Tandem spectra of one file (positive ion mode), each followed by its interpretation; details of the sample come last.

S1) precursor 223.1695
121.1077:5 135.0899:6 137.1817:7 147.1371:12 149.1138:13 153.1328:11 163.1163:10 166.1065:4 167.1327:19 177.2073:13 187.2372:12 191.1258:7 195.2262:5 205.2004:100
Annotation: Composition C14H23O2+; not identified further. A better scan would help confirm this. Some main peaks are unassigned, so the spectrum may be mixed. Retention 8.4 min.

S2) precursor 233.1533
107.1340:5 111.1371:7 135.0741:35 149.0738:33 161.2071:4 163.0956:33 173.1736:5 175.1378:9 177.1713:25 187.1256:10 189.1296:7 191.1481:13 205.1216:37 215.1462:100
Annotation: Best ion formula, uncertain: C15H21O2+. Some main peaks are unassigned, so the spectrum may be mixed. Retention 8.4 min.

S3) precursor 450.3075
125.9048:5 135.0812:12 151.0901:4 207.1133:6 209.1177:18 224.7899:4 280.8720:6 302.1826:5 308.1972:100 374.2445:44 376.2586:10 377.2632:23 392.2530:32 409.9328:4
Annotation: No confident formula. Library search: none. Retention 8.4 min.

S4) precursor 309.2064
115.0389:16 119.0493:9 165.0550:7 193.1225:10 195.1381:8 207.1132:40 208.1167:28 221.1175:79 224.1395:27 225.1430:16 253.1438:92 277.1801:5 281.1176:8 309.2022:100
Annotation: Losses from the precursor: C4H8 to 253.1438. Fragments with one fitting formula: 115.0389 C5H7O3+. No confident formula. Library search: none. Retention 8.4 min.

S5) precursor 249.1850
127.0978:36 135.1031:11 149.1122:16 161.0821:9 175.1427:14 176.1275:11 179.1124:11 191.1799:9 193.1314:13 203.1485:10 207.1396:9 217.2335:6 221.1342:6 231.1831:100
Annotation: Best ion formula, uncertain: C16H25O2+. A better scan would help confirm this. Some main peaks are unassigned, so the spectrum may be mixed. Retention 8.5 min.

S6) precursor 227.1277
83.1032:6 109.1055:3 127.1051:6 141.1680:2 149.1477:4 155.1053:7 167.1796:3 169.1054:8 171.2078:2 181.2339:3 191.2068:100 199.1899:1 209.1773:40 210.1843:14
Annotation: Composition C12H19O4+; not identified further. A better scan would help confirm this. Some main peaks are unassigned, so the spectrum may be mixed. Retention 8.6 min.

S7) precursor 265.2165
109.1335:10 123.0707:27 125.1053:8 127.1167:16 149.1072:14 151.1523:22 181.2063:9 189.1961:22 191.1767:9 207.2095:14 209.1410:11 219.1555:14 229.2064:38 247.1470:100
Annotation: Composition C17H29O2+; not identified further. A better scan would help confirm this. Some main peaks are unassigned, so the spectrum may be mixed. Retention 8.7 min.

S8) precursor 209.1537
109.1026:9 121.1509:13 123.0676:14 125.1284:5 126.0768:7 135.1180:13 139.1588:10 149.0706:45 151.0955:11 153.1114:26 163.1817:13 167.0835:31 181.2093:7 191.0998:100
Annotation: Composition C13H21O2+; not identified further. A better scan would help confirm this. Some main peaks are unassigned, so the spectrum may be mixed. Retention 8.7 min.

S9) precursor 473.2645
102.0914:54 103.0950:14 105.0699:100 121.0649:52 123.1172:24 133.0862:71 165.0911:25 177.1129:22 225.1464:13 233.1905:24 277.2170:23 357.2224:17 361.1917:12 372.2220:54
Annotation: Fragments with one fitting formula: 133.0862 C6H13O3+, 123.1172 C9H15+, 121.0649 C8H9O+, 105.0699 C8H9+, 102.0914 C5H12NO+. No confident formula. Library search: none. Retention 8.8 min.

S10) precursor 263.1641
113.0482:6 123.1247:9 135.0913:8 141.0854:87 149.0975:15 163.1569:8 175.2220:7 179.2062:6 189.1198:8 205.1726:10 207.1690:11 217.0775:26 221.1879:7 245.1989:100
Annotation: Composition C16H23O3+; not identified further. A better scan would help confirm this. Some main peaks are unassigned, so the spectrum may be mixed. Retention 8.9 min.

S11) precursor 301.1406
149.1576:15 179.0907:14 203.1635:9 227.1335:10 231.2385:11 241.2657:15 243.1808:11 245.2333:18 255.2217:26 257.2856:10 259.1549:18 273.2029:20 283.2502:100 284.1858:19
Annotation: Best ion formula, uncertain: C16H22NaO4+. Some main peaks are unassigned, so the spectrum may be mixed. Retention 8.9 min.

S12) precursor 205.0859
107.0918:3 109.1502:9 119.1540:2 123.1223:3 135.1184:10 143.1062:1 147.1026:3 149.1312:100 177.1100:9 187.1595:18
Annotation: Best ion formula, uncertain: C12H13O3+. A better scan would help confirm this. Some main peaks are unassigned, so the spectrum may be mixed. Retention 8.9 min.

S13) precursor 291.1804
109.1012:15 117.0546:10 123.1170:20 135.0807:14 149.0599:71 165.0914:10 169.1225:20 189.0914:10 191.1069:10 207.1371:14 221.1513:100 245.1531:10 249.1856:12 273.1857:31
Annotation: Fragments with one fitting formula: 169.1225 C10H17O2+, 123.1170 C9H15+, 117.0546 C5H9O3+, 109.1012 C8H13+. No confident formula. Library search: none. Retention 9.0 min.

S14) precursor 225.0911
105.0334:4[C7H5O+] 109.1014:1 123.1170:1 133.0286:1 165.0701:21[C13H9+ (C2H4O2 lost)] 179.1801:1 197.0964:100[C14H13O+ (CO lost)] 207.1744:1 225.0914:90[C15H13O2+ precursor]
Annotation: [M+H-H2O]+ of C15H14O3; best candidate, uncertain: methyl 2-hydroxy-2,2-diphenylacetate, COC(=O)C(O)(c1ccccc1)c1ccccc1. (p = 0.69). Retention 9.0 min.
Possible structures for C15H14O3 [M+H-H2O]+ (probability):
methyl 2-hydroxy-2,2-diphenylacetate, COC(=O)C(O)(c1ccccc1)c1ccccc1: 0.69
other: 0.31

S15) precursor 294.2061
109.1021:2 149.0602:2 150.0638:2 161.0963:17[C11H13O+] 165.0544:3 175.1117:5[C12H15O+] 182.0577:28 203.1068:42 221.1174:100[C13H17O3+ (C4H11N lost)] 238.1212:5 276.2104:2 276.2311:2 277.2149:2 294.2077:10[C17H28NO3+ precursor]
Annotation: C17H28NO3+; most likely C17H24O3 as [M+NH4]+. No structure assigned. Class: Benzene and substituted derivatives. (p = 0.81). Retention 9.1 min.

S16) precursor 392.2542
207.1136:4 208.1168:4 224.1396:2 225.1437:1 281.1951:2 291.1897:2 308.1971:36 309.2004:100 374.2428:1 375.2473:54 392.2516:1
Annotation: Composition C21H34N3O4+; not identified further. A better scan would help confirm this. Some main peaks are unassigned, so the spectrum may be mixed. Retention 9.3 min.

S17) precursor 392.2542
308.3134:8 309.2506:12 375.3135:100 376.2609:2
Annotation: Composition C21H34N3O4+; not identified further. A better scan would help confirm this. Some main peaks are unassigned, so the spectrum may be mixed. Retention 9.3 min.

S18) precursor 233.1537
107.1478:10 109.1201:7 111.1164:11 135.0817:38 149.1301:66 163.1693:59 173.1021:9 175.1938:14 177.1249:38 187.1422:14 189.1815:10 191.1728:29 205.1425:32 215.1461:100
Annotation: Best ion formula, uncertain: C15H21O2+. Some main peaks are unassigned, so the spectrum may be mixed. Retention 9.4 min.

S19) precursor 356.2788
121.0647:36[C8H9O+] 133.0860:16 149.0595:6[C9H9O2+] 150.0631:6 165.0910:55[C10H13O2+] 205.1225:9 209.1176:5 227.1279:100[C12H19O4+] 234.1203:10 244.1078:4 300.1700:8 320.2544:8 338.3052:5 356.2807:11[C20H38NO4+ precursor]
Annotation: C20H38NO4+; most likely C20H34O4 as [M+NH4]+. No structure assigned. (p = 0.82). Retention 9.4 min.
Possible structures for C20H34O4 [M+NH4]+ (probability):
CC(C)(C)CC(C)(C)c1ccc(OCCOCCOCCO)cc1: 0.32
2-[2-(2-octoxyethoxy)ethoxy]ethoxybenzene, CCCCCCCCOCCOCCOCCOc1ccccc1: 0.05
other: 0.63

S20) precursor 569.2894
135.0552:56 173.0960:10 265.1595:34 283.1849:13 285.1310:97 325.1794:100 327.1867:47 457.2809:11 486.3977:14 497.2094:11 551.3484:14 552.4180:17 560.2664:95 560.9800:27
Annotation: Best ion formula, uncertain: C36H41O6+. A better scan would help confirm this. Some main peaks are unassigned, so the spectrum may be mixed. Retention 9.5 min.

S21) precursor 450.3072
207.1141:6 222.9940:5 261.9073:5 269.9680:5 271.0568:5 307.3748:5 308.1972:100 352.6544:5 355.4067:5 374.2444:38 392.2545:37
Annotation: No confident formula. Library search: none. Retention 9.5 min.

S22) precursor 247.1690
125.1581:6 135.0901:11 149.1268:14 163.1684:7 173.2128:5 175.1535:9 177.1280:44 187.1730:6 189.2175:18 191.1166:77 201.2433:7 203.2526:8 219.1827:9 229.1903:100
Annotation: Composition C16H23O2+; not identified further. A better scan would help confirm this. Some main peaks are unassigned, so the spectrum may be mixed. Retention 9.6 min.

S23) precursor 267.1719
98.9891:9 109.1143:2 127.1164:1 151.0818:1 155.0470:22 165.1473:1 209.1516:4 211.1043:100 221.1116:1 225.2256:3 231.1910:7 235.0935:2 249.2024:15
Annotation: Composition C12H28O4P+; not identified further. A better scan would help confirm this. Some main peaks are unassigned, so the spectrum may be mixed. Retention 9.6 min.

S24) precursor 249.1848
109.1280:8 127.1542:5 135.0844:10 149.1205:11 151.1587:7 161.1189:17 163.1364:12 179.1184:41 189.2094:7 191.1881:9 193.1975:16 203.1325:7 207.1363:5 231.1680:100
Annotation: Composition C16H25O2+; not identified further. A better scan would help confirm this. Some main peaks are unassigned, so the spectrum may be mixed. Retention 9.6 min.

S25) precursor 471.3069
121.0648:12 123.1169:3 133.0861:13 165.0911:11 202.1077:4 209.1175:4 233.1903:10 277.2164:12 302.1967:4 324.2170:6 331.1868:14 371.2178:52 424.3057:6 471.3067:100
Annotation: Fragments with one fitting formula: 165.0911 C10H13O2+, 133.0861 C6H13O3+, 123.1169 C9H15+, 121.0648 C8H9O+. Ranked ion formulas (unconfirmed): C24H43N2O7+ 0.25. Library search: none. Retention 9.6 min.

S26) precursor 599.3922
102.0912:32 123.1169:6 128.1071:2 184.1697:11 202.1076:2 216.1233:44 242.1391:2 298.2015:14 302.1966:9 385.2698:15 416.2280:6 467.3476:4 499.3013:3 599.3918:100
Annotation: Fragments with one fitting formula: 123.1169 C9H15+, 102.0912 C5H12NO+. No confident formula. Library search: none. Retention 9.7 min.

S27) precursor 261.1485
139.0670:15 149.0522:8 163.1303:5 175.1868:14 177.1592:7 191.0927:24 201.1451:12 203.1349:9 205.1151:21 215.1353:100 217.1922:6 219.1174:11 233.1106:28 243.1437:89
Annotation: Composition C16H21O3+; not identified further. A better scan would help confirm this. Some main peaks are unassigned, so the spectrum may be mixed. Retention 9.8 min.

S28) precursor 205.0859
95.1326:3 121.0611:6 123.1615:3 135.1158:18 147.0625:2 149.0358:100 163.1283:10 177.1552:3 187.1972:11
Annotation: Composition C12H13O3+; not identified further. A better scan would help confirm this. Some main peaks are unassigned, so the spectrum may be mixed. Retention 10.0 min.

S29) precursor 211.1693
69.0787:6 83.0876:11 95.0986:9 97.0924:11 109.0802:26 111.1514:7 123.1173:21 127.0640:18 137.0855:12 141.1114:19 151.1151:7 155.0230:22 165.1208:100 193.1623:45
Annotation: Best ion formula, uncertain: C13H23O2+. Some main peaks are unassigned, so the spectrum may be mixed. Retention 10.0 min.

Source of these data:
Sample origin: Homo sapiens
Acquired on: LTQ Orbitrap Velos
Extract: MPLEx chloroform phase (lipids)
Material: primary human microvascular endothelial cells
Time: 24 h
Method: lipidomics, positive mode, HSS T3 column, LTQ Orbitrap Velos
Treatment: mock infection
Data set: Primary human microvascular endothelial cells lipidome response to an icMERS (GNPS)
Tags: omics, lipidomics, MERS-CoV
MassIVE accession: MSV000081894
